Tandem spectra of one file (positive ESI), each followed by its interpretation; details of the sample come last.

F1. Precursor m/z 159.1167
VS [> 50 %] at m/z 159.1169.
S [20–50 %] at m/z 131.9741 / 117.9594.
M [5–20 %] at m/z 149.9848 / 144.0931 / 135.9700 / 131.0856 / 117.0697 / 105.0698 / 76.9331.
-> The ion is C12H15+. This scan alone may not settle the call. Observed at 361 s.

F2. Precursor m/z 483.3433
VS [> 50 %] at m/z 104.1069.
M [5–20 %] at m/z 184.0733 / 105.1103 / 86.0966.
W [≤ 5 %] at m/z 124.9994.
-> Ion formula probably C26H47N2O6+. This scan alone may not settle the call. (p = 0.69). Observed at 381 s.
Peak formulas, by exact mass: 184.0733 C9H12O4+•; 104.1069 C5H14NO+; 86.0966 C5H12N+
Candidates for C26H46N2O6 [M+H]+, with the chance of each: COCCCOc1cc(COCC(N)C(O)CC(C(=O)NC(CO)C(C)C)C(C)C)ccc1C, p=0.11; none of these, p=0.89

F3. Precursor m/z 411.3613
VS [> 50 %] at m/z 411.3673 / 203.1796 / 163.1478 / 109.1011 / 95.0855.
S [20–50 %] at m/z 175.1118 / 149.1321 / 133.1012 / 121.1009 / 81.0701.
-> Small ions: 163.1478 C12H19+, 149.1321 C11H17+, 133.1012 C10H13+, 121.1009 C9H13+, 109.1011 C8H13+, 95.0855 C7H11+, 81.0701 C6H9+. Observed at 370 s.

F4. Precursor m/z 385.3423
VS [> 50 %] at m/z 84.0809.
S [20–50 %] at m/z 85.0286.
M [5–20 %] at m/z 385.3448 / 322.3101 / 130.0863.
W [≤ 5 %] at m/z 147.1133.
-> C22H45N2O3+; most likely C22H44N2O3 as [M+H]+. No structure assigned. Class: Carboxylic acids and derivatives. (p = 0.95). Observed at 367 s.
Peak formulas, by exact mass: 385.3448 C22H45N2O3+ (precursor); 322.3101 C21H40NO+ loss of CH5NO2; 147.1133 C6H15N2O2+; 130.0863 C6H12NO2+; 85.0286 C4H5O2+; 84.0809 C5H10N+
Candidates for C22H44N2O3 [M+H]+, with the chance of each: 2-amino-6-(hexadecanoylamino)hexanoic acid, CCCCCCCCCCCCCCCC(=O)NCCCCC(N)C(=O)O, p=0.18; Lys-C16:0, CCCCCCCCCCCCCCCC(=O)NC(CCCCN)C(=O)O, p=0.12; none of these, p=0.70

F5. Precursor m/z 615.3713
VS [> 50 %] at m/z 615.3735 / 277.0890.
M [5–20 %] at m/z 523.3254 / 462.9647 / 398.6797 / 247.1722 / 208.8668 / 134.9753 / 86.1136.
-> Candidate ion formulas, none certain: C36H55O6S+ (64% of fragment height). Observed at 360 s.

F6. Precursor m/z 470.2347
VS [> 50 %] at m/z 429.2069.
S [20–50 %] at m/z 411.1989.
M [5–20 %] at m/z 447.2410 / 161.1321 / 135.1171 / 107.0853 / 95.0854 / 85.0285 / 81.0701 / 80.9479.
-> Small ions: 161.1321 C12H17+, 135.1171 C10H15+, 107.0853 C8H11+, 95.0854 C7H11+, 85.0285 C4H5O2+, 81.0701 C6H9+. Candidate ion formulas, none certain: C18H36N3O11+ (75% of fragment height). Observed at 346 s.

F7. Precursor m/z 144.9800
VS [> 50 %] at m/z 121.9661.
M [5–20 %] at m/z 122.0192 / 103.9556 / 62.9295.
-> Reads as inorganic or metal-containing ion. (p = 0.80). Observed at 359 s.

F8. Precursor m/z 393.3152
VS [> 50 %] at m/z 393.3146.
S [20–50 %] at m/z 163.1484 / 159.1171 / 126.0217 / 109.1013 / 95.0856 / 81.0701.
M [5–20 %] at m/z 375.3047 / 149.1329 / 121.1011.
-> Ion formula probably C28H41O+. (p = 0.52). Observed at 365 s.
Peak formulas, by exact mass: 393.3146 C28H41O+ (precursor); 375.3047 C28H39+ loss of H2O; 163.1484 C12H19+; 159.1171 C12H15+; 149.1329 C11H17+; 121.1011 C9H13+; 109.1013 C8H13+; 95.0856 C7H11+; 81.0701 C6H9+
Candidates for C28H40O [M+H]+, with the chance of each: CCC#CC#CCC(C)C1CCC2C3CC=C4CC(O)CCC4(C)C3CCC12C, p=0.20; CC#CC#CCCC(C)C1CCC2C3CC=C4CC(O)CCC4(C)C3CCC12C, p=0.10; Cc1ccccc1CCC1CCC2C3CC=C4CC(O)CCC4(C)C3CCC12C, p=0.03; none of these, p=0.67

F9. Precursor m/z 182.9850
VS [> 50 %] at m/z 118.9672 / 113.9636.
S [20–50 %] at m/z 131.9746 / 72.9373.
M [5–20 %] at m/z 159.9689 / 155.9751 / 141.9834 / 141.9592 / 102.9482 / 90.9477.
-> Reads as inorganic or metal-containing ion. (p = 0.80). Observed at 351 s.

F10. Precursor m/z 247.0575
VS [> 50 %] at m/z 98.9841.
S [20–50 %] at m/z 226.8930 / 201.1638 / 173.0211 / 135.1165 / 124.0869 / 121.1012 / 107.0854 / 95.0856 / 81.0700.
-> C6H16O8P+; most likely C6H15O8P as [M+H]+. No structure assigned. Some main peaks are unassigned, so the spectrum may be mixed. Observed at 380 s.

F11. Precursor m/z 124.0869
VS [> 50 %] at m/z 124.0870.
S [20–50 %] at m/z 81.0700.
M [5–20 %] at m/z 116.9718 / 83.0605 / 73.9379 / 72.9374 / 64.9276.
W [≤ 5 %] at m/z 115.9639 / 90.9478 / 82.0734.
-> C6H10N3+; most likely C6H9N3 as [M+H]+. No structure assigned. Observed at 377 s.

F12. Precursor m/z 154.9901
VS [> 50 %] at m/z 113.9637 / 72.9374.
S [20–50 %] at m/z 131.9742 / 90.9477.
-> Reads as inorganic or metal-containing ion. (p = 0.80). Observed at 354 s.

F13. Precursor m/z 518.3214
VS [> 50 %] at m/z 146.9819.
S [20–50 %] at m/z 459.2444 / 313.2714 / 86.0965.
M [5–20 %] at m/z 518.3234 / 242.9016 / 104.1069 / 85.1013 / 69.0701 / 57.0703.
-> Likely the lipid LPC 16:0 (C24H50NO7P, [M+Na]+). (p = 0.70). Observed at 367 s.
Peak formulas, by exact mass: 518.3234 C24H50NNaO7P+ (precursor); 146.9819 C2H5NaO4P+; 104.1069 C5H14NO+; 86.0965 C5H12N+; 85.1013 C6H13+; 69.0701 C5H9+; 57.0703 C4H9+

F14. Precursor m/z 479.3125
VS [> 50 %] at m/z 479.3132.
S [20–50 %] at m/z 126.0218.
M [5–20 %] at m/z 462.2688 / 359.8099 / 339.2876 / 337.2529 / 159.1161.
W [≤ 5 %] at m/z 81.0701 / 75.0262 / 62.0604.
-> The ion is C29H44NaO4+. Another ion of the same compound would help confirm this. Observed at 380 s.

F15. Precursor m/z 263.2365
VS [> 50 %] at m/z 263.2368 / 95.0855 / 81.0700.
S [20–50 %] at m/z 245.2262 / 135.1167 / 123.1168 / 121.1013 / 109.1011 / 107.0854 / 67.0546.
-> The ion is C18H31O+. (p = 1.00). Observed at 361 s.
Peak formulas, by exact mass: 263.2368 C18H31O+ (precursor); 245.2262 C18H29+ loss of H2O; 135.1167 C10H15+ loss of C8H16O; 123.1168 C9H15+ loss of C9H16O; 121.1013 C9H13+ loss of C9H18O; 109.1011 C8H13+ loss of C10H18O; 107.0854 C8H11+ loss of C10H20O; 95.0855 C7H11+ loss of C11H20O; 81.0700 C6H9+ loss of C12H22O; 67.0546 C5H7+ loss of C13H24O

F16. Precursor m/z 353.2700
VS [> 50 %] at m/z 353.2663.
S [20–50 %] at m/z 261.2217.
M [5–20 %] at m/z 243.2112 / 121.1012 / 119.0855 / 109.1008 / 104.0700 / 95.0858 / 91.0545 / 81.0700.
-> Small ions: 121.1012 C9H13+, 119.0855 C9H11+, 109.1008 C8H13+, 104.0700 C4H10NO2+, 95.0858 C7H11+, 91.0545 C7H7+, 81.0700 C6H9+. Commonly read as 91.0545 (benzyl or tropylium), though other structures fit. Observed at 356 s.

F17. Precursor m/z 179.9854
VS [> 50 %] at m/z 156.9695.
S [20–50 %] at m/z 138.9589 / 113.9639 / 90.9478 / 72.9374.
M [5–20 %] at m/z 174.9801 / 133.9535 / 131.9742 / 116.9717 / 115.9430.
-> Likely iron adduct ion: FeC5H6N3O+. (p = 0.94). Observed at 352 s.

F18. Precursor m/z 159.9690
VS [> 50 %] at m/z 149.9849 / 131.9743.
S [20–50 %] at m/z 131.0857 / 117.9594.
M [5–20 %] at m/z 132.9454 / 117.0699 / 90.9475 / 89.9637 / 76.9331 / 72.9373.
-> Reads as inorganic or metal-containing ion. (p = 0.80). Observed at 376 s.

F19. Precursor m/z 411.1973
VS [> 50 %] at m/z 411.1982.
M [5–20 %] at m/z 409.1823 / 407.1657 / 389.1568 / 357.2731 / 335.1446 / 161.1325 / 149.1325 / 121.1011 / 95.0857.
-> Small ions: 161.1325 C12H17+, 149.1325 C11H17+, 121.1011 C9H13+, 95.0857 C7H11+. Candidate ion formulas, none certain: C16H31N2O10+ (78% of fragment height). Observed at 346 s.

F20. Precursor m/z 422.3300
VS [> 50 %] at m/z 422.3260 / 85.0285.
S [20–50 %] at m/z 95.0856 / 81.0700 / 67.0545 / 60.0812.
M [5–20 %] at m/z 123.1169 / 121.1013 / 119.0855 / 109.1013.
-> Small ions: 123.1169 C9H15+, 121.1013 C9H13+, 119.0855 C9H11+, 109.1013 C8H13+, 95.0856 C7H11+, 85.0285 C4H5O2+, 81.0700 C6H9+, 67.0545 C5H7+, 60.0812 C3H10N+. Commonly read as 85.0285 (the acylcarnitine marker), though other structures fit. Candidate ion formulas, none certain: C22H48NO4S+ (100% of fragment height). Observed at 366 s.

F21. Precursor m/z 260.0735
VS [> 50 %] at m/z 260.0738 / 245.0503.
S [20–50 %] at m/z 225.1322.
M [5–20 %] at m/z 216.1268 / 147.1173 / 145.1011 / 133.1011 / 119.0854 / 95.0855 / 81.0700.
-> C14H14NO2S+; most likely C14H13NO2S as [M+H]+. No structure assigned. This scan alone may not settle the call. (p = 0.84). Observed at 344 s.
Peak formulas, by exact mass: 260.0738 C14H14NO2S+ (precursor); 245.0503 C13H11NO2S+•; 145.1011 C11H13+ loss of C3HNO2S; 119.0854 C9H11+ loss of C5H3NO2S; 81.0700 C6H9+ loss of C8H5NO2S

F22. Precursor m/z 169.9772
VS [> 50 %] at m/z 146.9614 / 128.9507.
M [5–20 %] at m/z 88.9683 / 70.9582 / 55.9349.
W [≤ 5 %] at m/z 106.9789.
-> Reads as inorganic or metal-containing ion. (p = 0.80). Observed at 375 s.

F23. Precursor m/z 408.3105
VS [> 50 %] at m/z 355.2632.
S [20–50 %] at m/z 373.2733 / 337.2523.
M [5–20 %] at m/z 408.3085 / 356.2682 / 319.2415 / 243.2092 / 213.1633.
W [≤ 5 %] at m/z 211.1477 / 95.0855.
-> [M+NH4]+ of C24H38O4; a weak lead is 7alpha-hydroxy-3-oxo-5beta-cholan-24-oate, CC(CCC(=O)O)C1CCC2C3C(O)CC4CC(=O)CCC4(C)C3CCC12C or something close to it. (p = 0.68). Observed at 348 s.
Peak formulas, by exact mass: 408.3085 C24H42NO4+ (precursor); 373.2733 C24H37O3+ loss of H2O + NH3; 355.2632 C24H35O2+ loss of 2 H2O + NH3; 337.2523 C24H33O+ loss of H9NO3; 319.2415 C24H31+ loss of H11NO4; 213.1633 C16H21+ loss of C8H21NO4; 211.1477 C16H19+ loss of C8H23NO4; 95.0855 C7H11+
Candidates for C24H38O4 [M+NH4]+, with the chance of each: Apocholic acid, CC(CCC(=O)O)C1CCC2=C3CCC4CC(O)CCC4(C)C3CC(O)C21C, p=0.30; 7alpha-hydroxy-3-oxo-5beta-cholan-24-oate, CC(CCC(=O)O)C1CCC2C3C(O)CC4CC(=O)CCC4(C)C3CCC12C, p=0.12; none of these, p=0.58

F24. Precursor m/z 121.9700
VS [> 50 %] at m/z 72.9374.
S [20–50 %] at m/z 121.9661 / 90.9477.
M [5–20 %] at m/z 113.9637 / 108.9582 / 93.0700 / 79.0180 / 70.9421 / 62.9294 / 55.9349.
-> Reads as inorganic or metal-containing ion. (p = 0.80). Observed at 378 s.

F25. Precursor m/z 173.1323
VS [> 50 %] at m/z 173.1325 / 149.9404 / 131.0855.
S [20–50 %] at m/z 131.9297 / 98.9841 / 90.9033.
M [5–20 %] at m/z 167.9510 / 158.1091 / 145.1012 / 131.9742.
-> The ion is C13H17+. Some main peaks are unassigned, so the spectrum may be mixed. Observed at 381 s.

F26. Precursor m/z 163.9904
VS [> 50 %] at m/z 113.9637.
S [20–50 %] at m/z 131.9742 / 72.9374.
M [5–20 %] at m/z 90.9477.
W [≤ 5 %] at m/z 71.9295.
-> Reads as inorganic or metal-containing ion. (p = 0.80). Observed at 340 s.

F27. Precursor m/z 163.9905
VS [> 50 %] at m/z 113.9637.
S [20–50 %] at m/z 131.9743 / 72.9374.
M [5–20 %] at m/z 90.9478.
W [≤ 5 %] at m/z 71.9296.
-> Reads as inorganic or metal-containing ion. (p = 0.80). Observed at 371 s.

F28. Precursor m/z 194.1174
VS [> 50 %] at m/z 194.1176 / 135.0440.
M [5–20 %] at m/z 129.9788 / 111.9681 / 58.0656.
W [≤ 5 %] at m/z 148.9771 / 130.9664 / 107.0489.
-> Tentatively (4-carboxyphenyl)methyl-trimethylazanium, C[N+](C)(C)Cc1ccc(C(=O)O)cc1 (C11H16NO2, [M]+). (p = 0.57). Observed at 364 s.
Peak formulas, by exact mass: 194.1176 C11H16NO2+ (precursor); 135.0440 C8H7O2+ loss of C3H9N; 107.0489 C7H7O+ loss of C4H9NO; 58.0656 C3H8N+ loss of C8H8O2
Candidates for C11H16NO2 [M]+, with the chance of each: (4-carboxyphenyl)methyl-trimethylazanium, C[N+](C)(C)Cc1ccc(C(=O)O)cc1, p=0.57; (3-carboxyphenyl)methyl-trimethylazanium, C[N+](C)(C)Cc1cccc(C(=O)O)c1, p=0.06; none of these, p=0.37

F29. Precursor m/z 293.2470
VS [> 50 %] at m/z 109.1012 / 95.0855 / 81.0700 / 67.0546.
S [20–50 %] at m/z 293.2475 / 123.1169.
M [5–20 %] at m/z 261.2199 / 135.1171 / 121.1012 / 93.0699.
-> A weak lead: FA 18:3 methyl ester, C19H32O2, [M+H]+. (p = 0.84). Observed at 373 s.
Peak formulas, by exact mass: 293.2475 C19H33O2+ (precursor); 135.1171 C10H15+ loss of C9H18O2; 123.1169 C9H15+ loss of C10H18O2; 121.1012 C9H13+ loss of C10H20O2; 109.1012 C8H13+ loss of C11H20O2; 95.0855 C7H11+ loss of C12H22O2; 93.0699 C7H9+; 81.0700 C6H9+; 67.0546 C5H7+

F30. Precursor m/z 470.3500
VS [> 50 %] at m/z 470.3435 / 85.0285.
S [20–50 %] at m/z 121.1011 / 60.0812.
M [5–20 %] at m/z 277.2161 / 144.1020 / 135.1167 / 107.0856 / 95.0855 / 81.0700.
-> Small ions: 144.1020 C7H14NO2+, 135.1167 C10H15+, 121.1011 C9H13+, 107.0856 C8H11+, 95.0855 C7H11+, 85.0285 C4H5O2+, 81.0700 C6H9+, 60.0812 C3H10N+. Commonly read as 85.0285 (the acylcarnitine marker), though other structures fit. Observed at 352 s.

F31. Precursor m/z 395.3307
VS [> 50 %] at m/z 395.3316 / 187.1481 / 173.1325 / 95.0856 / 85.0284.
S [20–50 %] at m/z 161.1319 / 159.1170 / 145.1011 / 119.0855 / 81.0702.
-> The ion is C28H43O+. (p = 0.97). Observed at 357 s.
Peak formulas, by exact mass: 395.3316 C28H43O+ (precursor); 187.1481 C14H19+; 173.1325 C13H17+; 161.1319 C12H17+; 159.1170 C12H15+; 145.1011 C11H13+; 119.0855 C9H11+; 95.0856 C7H11+; 81.0702 C6H9+

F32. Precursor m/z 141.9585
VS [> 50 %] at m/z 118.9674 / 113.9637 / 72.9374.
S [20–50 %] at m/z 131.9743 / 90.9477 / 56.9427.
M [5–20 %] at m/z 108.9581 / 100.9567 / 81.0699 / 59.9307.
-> Reads as inorganic or metal-containing ion. (p = 0.80). Observed at 374 s.

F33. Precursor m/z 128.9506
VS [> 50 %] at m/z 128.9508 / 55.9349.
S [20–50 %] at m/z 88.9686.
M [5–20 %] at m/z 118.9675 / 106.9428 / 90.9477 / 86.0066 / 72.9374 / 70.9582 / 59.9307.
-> Reads as inorganic or metal-containing ion. (p = 0.80). Observed at 363 s.

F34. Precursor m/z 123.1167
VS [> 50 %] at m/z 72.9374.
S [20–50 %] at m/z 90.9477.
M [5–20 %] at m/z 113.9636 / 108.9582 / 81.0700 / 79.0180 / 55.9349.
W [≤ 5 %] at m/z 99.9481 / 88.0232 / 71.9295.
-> The ion is C9H15+. This scan alone may not settle the call. Some main peaks are unassigned, so the spectrum may be mixed. Observed at 378 s.

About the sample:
Organism or sample type: Mus musculus
MS platform: Q Exactive
Latitude and longitude as deposited: 40.10 N, 107.25 W
Setting: normal light:dark cycle
Strain: C57BL/6N
Social defeat: SD
Material: feces
Method: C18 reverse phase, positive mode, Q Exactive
Time: day -1
Treatment: vehicle (borate-buffered saline)
Dataset: ONR Primary - Stool
Accession: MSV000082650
